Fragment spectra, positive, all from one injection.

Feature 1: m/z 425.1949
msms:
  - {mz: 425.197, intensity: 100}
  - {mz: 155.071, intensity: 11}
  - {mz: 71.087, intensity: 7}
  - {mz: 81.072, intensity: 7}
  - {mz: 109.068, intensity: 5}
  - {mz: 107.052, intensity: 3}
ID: Small ions: 81.072 C6H9+, 71.087 C5H11+. RT = 12.3 min

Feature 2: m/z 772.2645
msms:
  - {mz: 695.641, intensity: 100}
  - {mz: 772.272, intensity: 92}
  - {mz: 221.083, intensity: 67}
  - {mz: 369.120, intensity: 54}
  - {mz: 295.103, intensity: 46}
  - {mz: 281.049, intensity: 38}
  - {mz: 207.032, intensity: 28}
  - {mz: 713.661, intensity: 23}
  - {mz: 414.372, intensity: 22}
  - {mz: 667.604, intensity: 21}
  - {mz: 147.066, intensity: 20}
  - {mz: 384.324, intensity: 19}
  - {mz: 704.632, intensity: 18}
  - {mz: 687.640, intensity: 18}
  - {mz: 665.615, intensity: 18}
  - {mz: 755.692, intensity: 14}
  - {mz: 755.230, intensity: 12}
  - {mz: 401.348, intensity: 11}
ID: No annotation. RT = 12.3 min

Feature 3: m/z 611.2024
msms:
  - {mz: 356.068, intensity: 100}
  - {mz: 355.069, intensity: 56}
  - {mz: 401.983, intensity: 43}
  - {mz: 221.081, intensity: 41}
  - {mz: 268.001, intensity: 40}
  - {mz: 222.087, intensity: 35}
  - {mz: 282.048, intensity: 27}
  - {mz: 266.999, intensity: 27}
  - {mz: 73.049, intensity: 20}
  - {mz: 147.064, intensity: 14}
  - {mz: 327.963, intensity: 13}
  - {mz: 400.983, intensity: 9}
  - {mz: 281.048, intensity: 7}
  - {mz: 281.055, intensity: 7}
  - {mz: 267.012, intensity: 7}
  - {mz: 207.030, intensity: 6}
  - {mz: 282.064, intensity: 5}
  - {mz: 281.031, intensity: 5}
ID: Reads as siloxane background ion. RT = 12.5 min

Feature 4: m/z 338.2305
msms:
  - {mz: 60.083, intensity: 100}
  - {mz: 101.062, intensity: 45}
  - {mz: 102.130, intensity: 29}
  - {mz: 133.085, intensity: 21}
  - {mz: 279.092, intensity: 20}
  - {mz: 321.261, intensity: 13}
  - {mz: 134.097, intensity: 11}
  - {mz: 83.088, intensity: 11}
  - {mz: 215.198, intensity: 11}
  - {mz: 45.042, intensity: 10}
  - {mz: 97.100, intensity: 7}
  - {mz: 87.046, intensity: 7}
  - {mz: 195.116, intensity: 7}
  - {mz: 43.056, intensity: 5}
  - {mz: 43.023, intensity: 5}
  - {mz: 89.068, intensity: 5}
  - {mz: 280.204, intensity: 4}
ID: Small ions: 97.100 C7H13+, 83.088 C6H11+. RT = 12.5 min

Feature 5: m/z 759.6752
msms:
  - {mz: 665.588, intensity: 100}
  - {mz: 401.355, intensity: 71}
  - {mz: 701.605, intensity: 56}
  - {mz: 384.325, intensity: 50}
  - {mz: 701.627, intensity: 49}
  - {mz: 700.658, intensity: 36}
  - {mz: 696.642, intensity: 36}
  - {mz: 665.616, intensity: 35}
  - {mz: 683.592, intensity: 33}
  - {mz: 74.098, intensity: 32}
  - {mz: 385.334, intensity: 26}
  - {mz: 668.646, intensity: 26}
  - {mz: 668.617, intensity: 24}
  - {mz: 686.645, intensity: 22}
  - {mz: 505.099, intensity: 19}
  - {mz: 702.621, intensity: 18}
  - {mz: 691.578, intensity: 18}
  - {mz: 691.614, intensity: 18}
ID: Mass differences fit C5H8 to 691.614, C3H9NO2 to 668.617. Small ions: 74.098 C4H12N+. RT = 12.6 min

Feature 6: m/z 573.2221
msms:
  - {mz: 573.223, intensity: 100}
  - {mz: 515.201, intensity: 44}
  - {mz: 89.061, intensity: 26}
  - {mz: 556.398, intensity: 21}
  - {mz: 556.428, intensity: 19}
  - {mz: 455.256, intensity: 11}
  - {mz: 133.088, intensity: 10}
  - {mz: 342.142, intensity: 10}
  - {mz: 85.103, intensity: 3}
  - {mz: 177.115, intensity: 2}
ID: Small ions: 89.061 C4H9O2+, 85.103 C6H13+. Possible markers: 89.061 (polyethylene glycol unit). RT = 12.8 min

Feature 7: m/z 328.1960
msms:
  - {mz: 89.061, intensity: 100, annotation: "C4H9O2+"}
  - {mz: 73.030, intensity: 81, annotation: "C3H5O2+"}
  - {mz: 283.178, intensity: 67, annotation: "C12H27O7+"}
  - {mz: 133.085, intensity: 64, annotation: "C6H13O3+"}
  - {mz: 98.985, intensity: 48}
  - {mz: 177.111, intensity: 27, annotation: "C8H17O4+"}
  - {mz: 45.036, intensity: 26}
  - {mz: 216.040, intensity: 16}
  - {mz: 174.989, intensity: 14}
  - {mz: 161.096, intensity: 12, annotation: "C11H13O+"}
  - {mz: 311.179, intensity: 11}
  - {mz: 270.135, intensity: 10}
  - {mz: 239.149, intensity: 10, annotation: "C10H23O6+"}
  - {mz: 94.068, intensity: 9}
  - {mz: 131.080, intensity: 9}
  - {mz: 153.072, intensity: 8, annotation: "C12H9+"}
  - {mz: 80.051, intensity: 8}
  - {mz: 265.171, intensity: 8}
ID: Tentatively O=COCCOCCOCCOCCOCCOCCO (C13H26O8, [M+NH4]+). RT = 12.9 min.
Possible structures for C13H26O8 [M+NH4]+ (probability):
- O=COCCOCCOCCOCCOCCOCCO 0.60
- none of these 0.40

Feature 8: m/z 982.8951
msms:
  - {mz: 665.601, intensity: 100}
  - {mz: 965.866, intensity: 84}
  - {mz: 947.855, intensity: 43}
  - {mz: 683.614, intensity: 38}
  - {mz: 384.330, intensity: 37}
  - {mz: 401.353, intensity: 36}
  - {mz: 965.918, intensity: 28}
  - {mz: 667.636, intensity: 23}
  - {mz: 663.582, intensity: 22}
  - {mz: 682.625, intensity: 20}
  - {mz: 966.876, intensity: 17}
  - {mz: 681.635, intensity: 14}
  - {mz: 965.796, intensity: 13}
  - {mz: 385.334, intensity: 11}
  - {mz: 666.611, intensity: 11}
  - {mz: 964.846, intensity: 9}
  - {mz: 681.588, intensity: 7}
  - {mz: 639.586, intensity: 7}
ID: Mass differences fit NH3 to 965.866, H2O + NH3 to 947.855. RT = 12.9 min

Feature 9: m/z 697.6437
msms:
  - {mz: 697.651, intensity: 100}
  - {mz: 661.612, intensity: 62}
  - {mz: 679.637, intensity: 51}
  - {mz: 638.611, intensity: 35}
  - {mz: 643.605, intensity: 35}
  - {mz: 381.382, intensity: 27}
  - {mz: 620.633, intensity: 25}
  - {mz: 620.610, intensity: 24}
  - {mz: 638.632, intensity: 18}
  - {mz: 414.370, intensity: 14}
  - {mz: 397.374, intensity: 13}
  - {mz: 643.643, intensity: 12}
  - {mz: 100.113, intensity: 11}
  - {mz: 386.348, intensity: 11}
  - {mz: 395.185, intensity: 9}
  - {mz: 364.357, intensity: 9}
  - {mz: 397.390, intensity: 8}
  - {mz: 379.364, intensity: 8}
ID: Mass differences fit H2O to 679.637. Small ions: 100.113 C6H14N+. RT = 13.0 min

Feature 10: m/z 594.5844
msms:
  - {mz: 310.314, intensity: 100, annotation: "C20H40NO+"}
  - {mz: 413.184, intensity: 62}
  - {mz: 328.326, intensity: 33, annotation: "C20H42NO2+"}
  - {mz: 214.252, intensity: 31, annotation: "C14H32N+"}
  - {mz: 60.083, intensity: 12}
  - {mz: 264.843, intensity: 10}
  - {mz: 62.061, intensity: 10, annotation: "C2H8NO+"}
ID: Ion formula probably C38H76NO3+. RT = 13.0 min.
Possible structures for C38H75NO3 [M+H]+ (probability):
- 2-(octadecanoylamino)ethyl octadecanoate, CCCCCCCCCCCCCCCCCC(=O)NCCOC(=O)CCCCCCCCCCCCCCCCC 0.46
- none of these 0.54

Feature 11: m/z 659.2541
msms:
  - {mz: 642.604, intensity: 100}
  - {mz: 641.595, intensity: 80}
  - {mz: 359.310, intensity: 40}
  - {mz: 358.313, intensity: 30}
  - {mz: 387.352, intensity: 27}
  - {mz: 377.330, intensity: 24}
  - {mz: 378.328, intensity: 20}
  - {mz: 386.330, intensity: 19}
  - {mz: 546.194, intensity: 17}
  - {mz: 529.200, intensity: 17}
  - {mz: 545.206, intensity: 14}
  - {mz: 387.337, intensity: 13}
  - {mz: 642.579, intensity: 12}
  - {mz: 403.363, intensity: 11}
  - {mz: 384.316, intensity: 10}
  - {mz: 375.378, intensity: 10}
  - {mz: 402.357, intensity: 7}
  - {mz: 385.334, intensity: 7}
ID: Ion formula probably C39H40NaO8+. This ion alone may not settle the call. RT = 13.2 min

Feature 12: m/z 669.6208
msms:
  - {mz: 669.624, intensity: 100, annotation: "precursor"}
  - {mz: 386.342, intensity: 96, annotation: "C26H44NO+"}
  - {mz: 403.369, intensity: 25, annotation: "C26H47N2O+"}
  - {mz: 105.071, intensity: 15, annotation: "C8H9+"}
  - {mz: 651.646, intensity: 14}
  - {mz: 195.033, intensity: 7}
  - {mz: 405.391, intensity: 4}
ID: [M+H]+ of C44H80N2O2; a weak lead is CCCCCCCCCCCCCCCCCC(=O)NCc1cccc(CNC(=O)CCCCCCCCCCCCCCCCC)c1 or something close to it. RT = 13.6 min.
Possible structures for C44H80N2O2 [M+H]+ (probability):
- CCCCCCCCCCCCCCCCCC(=O)NCc1cccc(CNC(=O)CCCCCCCCCCCCCCCCC)c1 0.58
- none of these 0.42

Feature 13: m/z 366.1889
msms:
  - {mz: 133.065, intensity: 100, annotation: "C9H9O+"}
  - {mz: 181.085, intensity: 51, annotation: "C10H13O3+"}
  - {mz: 105.070, intensity: 47, annotation: "C8H9+"}
  - {mz: 107.050, intensity: 44, annotation: "C7H7O+"}
  - {mz: 89.061, intensity: 24, annotation: "C4H9O2+"}
  - {mz: 121.066, intensity: 20, annotation: "C8H9O+"}
  - {mz: 99.046, intensity: 19, annotation: "C5H7O2+"}
  - {mz: 181.050, intensity: 15, annotation: "C9H9O4+"}
  - {mz: 199.058, intensity: 15}
  - {mz: 195.036, intensity: 10}
  - {mz: 195.120, intensity: 9}
  - {mz: 116.966, intensity: 9}
  - {mz: 45.038, intensity: 7}
  - {mz: 163.076, intensity: 6, annotation: "C10H11O2+"}
  - {mz: 349.294, intensity: 6}
  - {mz: 77.038, intensity: 5, annotation: "C6H5+"}
  - {mz: 133.090, intensity: 5}
  - {mz: 91.053, intensity: 5, annotation: "C7H7+"}
ID: Ion formula probably C19H28NO6+. RT = 13.6 min.
Possible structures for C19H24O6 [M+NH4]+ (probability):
- OC(COCOCC(O)COc1ccccc1)COc1ccccc1 0.22
- Bisphenol F Bis(2,3-dihydroxypropyl) Ether, OCC(O)COc1ccc(Cc2ccc(OCC(O)CO)cc2)cc1 0.08
- none of these 0.70

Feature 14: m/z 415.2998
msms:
  - {mz: 415.305, intensity: 100, annotation: "precursor"}
  - {mz: 398.298, intensity: 16}
  - {mz: 119.086, intensity: 15, annotation: "C9H11+"}
  - {mz: 342.165, intensity: 11}
  - {mz: 165.092, intensity: 5, annotation: "C10H13O2+"}
  - {mz: 121.067, intensity: 4}
  - {mz: 89.058, intensity: 2}
ID: Ion formula probably C21H44NaO6+. This ion alone may not settle the call. RT = 13.6 min

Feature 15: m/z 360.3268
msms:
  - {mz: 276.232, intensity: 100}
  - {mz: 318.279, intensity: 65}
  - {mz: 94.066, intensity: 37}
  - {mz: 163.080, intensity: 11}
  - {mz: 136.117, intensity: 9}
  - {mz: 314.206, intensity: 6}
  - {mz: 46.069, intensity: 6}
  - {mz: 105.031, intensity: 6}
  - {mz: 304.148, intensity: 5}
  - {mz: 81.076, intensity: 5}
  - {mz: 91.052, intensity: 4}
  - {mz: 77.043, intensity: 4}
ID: Mass differences fit C3H6 to 318.279. Formula candidates: C24H42NO+ (50% of fragment height). The first would be C24H41NO as [M+H]+. Assuming C24H42NO+: fragment formulas: 318.279 C21H36NO+, 276.232 C18H30NO+, 94.066 C6H8N+. RT = 13.6 min

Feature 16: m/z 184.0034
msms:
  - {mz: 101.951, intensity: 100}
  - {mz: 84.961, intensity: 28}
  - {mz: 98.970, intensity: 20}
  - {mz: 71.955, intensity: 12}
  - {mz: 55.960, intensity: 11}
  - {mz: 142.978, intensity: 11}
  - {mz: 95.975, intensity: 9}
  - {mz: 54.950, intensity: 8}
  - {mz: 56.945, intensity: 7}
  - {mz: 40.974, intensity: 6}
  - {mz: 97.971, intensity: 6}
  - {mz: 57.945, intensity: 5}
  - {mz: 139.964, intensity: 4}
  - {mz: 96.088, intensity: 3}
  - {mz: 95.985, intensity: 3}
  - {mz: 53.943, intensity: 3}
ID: Reads as inorganic or metal-containing ion. RT = 14.6 min

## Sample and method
Acquired on: TripleTOF 5600
Study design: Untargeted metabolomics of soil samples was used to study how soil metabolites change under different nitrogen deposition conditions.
Method: positive mode, TripleTOF 5600
Run type: pooled QC
Dataset: Nitrogen deposition soil samples
MassIVE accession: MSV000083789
